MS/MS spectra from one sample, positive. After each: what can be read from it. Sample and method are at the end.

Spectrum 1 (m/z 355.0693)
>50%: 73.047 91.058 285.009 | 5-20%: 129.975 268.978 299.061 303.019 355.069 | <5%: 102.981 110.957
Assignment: Reads as siloxane background ion. tR 1070 s.

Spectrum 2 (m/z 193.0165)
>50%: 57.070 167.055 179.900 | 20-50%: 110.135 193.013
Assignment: Reads as siloxane background ion. A better scan would help confirm this. tR 1071 s.

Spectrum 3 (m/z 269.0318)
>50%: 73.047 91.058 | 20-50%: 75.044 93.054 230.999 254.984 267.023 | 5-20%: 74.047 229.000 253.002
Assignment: By mass alone: 93.054 C3H9O3+, 75.044 C3H7O2+. Formula: undetermined. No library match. tR 1071 s.

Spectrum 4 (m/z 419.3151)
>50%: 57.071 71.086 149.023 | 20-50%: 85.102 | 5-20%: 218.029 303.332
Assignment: By mass alone: 149.023 C8H5O3+, 85.102 C6H13+, 71.086 C5H11+. Often a marker: 149.023 (phthalate); isomers are possible. Formula: undetermined. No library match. tR 1077 s.

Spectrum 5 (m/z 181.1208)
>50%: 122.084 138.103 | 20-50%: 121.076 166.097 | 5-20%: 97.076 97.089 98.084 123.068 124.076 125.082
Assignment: By mass alone: 166.097 C8H12N3O+, 138.103 C7H12N3+, 125.082 C5H9N4+, 124.076 C7H10NO+, 121.076 C7H9N2+. Formula: undetermined. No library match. tR 1077 s.

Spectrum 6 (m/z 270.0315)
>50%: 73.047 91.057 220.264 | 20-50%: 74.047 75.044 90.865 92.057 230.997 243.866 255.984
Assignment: Reads as aluminium adduct ion (AlC7H14NO6Cl+). A better scan would help confirm this. tR 1079 s.

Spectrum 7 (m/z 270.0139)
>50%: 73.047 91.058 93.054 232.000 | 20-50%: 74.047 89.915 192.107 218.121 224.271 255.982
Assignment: Reads as siloxane background ion. A better scan would help confirm this. tR 1079 s.

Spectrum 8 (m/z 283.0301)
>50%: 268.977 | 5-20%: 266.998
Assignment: Reads as inorganic or metal-containing ion. tR 1079 s.

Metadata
Species: Synechococcus elongatus
Instrument: Q Exactive HF
Study design: Untargeted metabolomics of methanol extracts from Synechococcus elongatus and Escherichia coli, comparing wild type with a cutA deletion mutant. Extractions used 20% and 80% methanol, with medium controls, blanks and a pooled QC.
Preparation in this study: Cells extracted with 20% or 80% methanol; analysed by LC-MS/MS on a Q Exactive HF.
Sample metadata: extract: 80% methanol; strain: PCC 7942; genotype: cutA knockout
Dataset: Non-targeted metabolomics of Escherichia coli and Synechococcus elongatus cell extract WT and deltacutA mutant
